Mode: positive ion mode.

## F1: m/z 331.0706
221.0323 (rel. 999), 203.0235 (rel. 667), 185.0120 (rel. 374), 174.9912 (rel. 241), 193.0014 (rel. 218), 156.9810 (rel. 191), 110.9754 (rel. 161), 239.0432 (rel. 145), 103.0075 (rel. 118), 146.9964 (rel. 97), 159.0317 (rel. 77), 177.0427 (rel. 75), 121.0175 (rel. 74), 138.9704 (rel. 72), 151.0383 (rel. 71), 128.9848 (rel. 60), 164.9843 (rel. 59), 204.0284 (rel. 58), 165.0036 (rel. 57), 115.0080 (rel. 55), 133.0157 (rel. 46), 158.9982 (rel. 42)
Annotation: Reads as metal adduct ion. Elutes at 91 s.

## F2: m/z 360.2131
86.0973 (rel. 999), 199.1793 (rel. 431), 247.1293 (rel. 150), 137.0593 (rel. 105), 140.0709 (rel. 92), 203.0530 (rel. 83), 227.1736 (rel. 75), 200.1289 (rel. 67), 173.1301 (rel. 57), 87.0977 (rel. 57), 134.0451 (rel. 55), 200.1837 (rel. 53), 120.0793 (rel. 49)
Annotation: Fragment formulas: 247.1293 C10H19N2O5+, 200.1289 C10H18NO3+, 140.0709 C7H10NO2+, 137.0593 C8H9O2+, 134.0451 C4H8NO4+, 86.0973 C5H12N+. Ion C16H30N3O6+, likely [M+H]+ of C16H29N3O6; structure open. Elutes at 66 s.
Ranked candidates for C16H29N3O6 [M+H]+: Ile-Ile-Asp, CCC(C)C(N)C(=O)NC(C(=O)NC(CC(=O)O)C(=O)O)C(C)CC (0.11) | Ile-Leu-Asp, CCC(C)C(N)C(=O)NC(CC(C)C)C(=O)NC(CC(=O)O)C(=O)O (0.09) | Leu-Ile-Asp, CCC(C)C(NC(=O)C(N)CC(C)C)C(=O)NC(CC(=O)O)C(=O)O (0.08) | Leu-Leu-Asp, CC(C)CC(N)C(=O)NC(CC(C)C)C(=O)NC(CC(=O)O)C(=O)O (0.06) | something else (0.66)

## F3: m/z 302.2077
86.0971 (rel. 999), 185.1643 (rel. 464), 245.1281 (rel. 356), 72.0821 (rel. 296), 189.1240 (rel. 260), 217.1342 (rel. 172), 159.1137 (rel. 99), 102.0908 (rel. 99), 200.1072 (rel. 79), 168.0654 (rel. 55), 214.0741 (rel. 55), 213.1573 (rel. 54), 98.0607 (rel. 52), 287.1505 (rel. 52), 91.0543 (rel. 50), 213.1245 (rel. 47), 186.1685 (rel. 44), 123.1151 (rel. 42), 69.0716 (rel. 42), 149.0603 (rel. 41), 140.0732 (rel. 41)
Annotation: Ion formula probably C14H28N3O4+. This spectrum alone may not be enough to confirm it. Elutes at 51 s.

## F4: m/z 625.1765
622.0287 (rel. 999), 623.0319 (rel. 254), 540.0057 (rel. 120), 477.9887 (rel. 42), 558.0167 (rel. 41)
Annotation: The ion is C28H33O16+. Some main peaks are unassigned, so the spectrum may be mixed. Elutes at 105 s.

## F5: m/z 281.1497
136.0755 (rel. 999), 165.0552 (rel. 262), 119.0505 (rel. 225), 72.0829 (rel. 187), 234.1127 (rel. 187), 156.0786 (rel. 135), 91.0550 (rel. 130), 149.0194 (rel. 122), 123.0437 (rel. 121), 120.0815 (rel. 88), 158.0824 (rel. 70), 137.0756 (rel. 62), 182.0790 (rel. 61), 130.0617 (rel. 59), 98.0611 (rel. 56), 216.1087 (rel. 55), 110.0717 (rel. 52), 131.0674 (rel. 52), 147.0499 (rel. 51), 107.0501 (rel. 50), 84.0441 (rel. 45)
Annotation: [M+H]+ of C14H20N2O4: Tyrosyl-Valine, CC(C)C(NC(=O)C(N)Cc1ccc(O)cc1)C(=O)O, or an isomer much like it. Class: Carboxylic acids and derivatives. This scan alone may not settle the call. Elutes at 36 s.
Ranked candidates for C14H20N2O4 [M+H]+: Tyrosyl-Valine, CC(C)C(NC(=O)C(N)Cc1ccc(O)cc1)C(=O)O (0.93) | something else (0.07)

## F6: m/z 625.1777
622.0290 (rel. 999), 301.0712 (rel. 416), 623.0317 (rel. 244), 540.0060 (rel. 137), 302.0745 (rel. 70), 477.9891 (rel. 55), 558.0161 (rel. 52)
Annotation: Ion formula probably C28H33O16+. Some main peaks are unassigned, so the spectrum may be mixed. Elutes at 151 s.

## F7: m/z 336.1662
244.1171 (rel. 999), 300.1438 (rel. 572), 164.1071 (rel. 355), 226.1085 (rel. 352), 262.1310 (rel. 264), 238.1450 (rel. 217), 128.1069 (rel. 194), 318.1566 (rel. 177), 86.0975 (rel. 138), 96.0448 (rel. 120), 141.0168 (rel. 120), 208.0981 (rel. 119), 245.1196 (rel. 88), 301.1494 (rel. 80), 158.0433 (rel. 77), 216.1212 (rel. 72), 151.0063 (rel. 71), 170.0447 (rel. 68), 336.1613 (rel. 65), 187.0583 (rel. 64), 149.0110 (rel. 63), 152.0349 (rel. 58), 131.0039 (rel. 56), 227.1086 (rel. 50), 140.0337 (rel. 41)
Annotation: Fragments: 300.1438 C14H22NO6+, 164.1071 C10H14NO+. Ion C14H26NO8+, likely [M+H]+ of C14H25NO8; structure open. Elutes at 164 s.

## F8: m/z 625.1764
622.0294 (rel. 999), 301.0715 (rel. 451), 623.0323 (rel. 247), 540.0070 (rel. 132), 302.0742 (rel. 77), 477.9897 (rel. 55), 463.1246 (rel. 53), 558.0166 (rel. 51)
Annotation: The ion is C28H33O16+. Some main peaks are unassigned, so the spectrum may be mixed. Elutes at 154 s.

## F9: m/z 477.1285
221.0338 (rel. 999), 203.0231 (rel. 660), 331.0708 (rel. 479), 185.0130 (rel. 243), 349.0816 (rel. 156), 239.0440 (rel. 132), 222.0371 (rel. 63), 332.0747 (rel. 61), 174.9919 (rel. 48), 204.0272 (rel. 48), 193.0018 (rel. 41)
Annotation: Reads as metal adduct ion. Elutes at 94 s.

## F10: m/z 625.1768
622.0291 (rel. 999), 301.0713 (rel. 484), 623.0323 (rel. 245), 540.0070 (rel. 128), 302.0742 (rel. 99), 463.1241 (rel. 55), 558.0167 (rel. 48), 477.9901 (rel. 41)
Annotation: Peaks explained: 463.1241 C22H23O11+, 301.0713 C16H13O6+. The ion is C28H33O16+. Some main peaks are unassigned, so the spectrum may be mixed. Elutes at 156 s.

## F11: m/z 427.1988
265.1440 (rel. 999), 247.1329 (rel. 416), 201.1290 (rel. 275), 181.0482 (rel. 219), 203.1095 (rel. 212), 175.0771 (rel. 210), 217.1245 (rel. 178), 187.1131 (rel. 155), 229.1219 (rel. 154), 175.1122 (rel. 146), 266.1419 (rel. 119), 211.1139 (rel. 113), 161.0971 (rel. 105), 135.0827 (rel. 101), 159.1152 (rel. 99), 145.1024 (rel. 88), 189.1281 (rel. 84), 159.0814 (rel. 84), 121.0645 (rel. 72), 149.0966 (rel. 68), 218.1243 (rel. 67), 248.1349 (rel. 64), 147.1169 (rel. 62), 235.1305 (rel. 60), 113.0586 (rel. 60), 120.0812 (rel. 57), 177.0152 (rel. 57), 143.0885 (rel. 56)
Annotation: Low-mass fragments fit 149.0966 C10H13O+, 147.1169 C11H15+, 120.0812 C8H10N+. Elutes at 109 s.

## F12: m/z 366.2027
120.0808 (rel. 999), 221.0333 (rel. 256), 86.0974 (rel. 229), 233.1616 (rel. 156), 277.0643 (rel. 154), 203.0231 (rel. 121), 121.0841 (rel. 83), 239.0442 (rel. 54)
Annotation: Ion formula probably C18H28N3O5+. This spectrum alone may not be enough to confirm it. Elutes at 127 s.
Ranked candidates for C18H27N3O5 [M+H]+: Leu-Ser-Phe, CC(C)CC(N)C(=O)NC(CO)C(=O)NC(Cc1ccccc1)C(=O)O (0.20) | Ile-Ser-Phe, CCC(C)C(N)C(=O)NC(CO)C(=O)NC(Cc1ccccc1)C(=O)O (0.06) | something else (0.74)

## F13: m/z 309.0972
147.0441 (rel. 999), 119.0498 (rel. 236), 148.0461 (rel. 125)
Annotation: [M+H-H2O]+ of C15H18O8; a weak lead is O=C(C=Cc1ccc(O)cc1)OC1C(O)OC(CO)C(O)C1O or something close to it. Class: Cinnamic acids and derivatives. Elutes at 140 s.

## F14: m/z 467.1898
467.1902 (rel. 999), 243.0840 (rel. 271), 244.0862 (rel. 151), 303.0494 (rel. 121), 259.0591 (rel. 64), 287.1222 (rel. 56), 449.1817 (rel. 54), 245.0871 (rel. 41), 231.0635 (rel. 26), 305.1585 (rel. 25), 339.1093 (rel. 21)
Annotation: Formula candidates: C22H28N4NaO6+ 0.08. Elutes at 110 s.

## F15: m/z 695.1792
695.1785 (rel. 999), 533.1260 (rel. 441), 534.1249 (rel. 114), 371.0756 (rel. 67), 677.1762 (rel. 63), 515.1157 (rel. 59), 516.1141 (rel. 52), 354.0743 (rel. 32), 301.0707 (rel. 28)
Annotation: Formula candidates: C26H35N2O20+ 0.29. Neutral losses: C6H10O5 to 533.1260, C6H12O6 to 515.1157. Elutes at 133 s.

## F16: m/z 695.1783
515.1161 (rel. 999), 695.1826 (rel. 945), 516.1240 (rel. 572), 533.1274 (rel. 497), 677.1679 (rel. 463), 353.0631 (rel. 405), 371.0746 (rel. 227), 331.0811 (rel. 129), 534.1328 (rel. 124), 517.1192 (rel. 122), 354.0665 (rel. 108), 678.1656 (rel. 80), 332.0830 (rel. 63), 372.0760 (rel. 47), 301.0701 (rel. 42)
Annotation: Main product ions: 677.1679 C29H34NaO17+, 515.1161 C23H24NaO12+, 371.0746 C17H16NaO8+, 353.0631 C17H14NaO7+. Ion formula probably C29H36NaO18+. Elutes at 165 s.

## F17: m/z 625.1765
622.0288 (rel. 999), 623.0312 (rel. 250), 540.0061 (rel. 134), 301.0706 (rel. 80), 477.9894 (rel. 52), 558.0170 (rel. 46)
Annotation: The ion is C28H33O16+. Some main peaks are unassigned, so the spectrum may be mixed. Elutes at 115 s.

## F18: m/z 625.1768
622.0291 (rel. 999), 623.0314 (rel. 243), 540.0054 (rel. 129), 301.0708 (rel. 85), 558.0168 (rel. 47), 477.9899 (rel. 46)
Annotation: The ion is C28H33O16+. Some main peaks are unassigned, so the spectrum may be mixed. Elutes at 116 s.

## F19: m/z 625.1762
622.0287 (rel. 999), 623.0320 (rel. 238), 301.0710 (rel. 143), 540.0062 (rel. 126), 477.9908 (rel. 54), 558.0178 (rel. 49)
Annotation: The ion is C28H33O16+. Some main peaks are unassigned, so the spectrum may be mixed. Elutes at 128 s.

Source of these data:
Source given for the study: food metagenome
Instrument: maXis
Preparation in this study: Standard global foodomics ethanol extraction; C18 reversed-phase UHPLC; Bruker maXis Impact QTOF, positive polarity LC-MS/MS.
Sample: material: Old vine zinfandel; method: C18 RP-UHPLC, positive mode, Bruker maXis Impact; extract: ethanol extraction; beverage category: zinfindel, white
Dataset: GFOP beverage
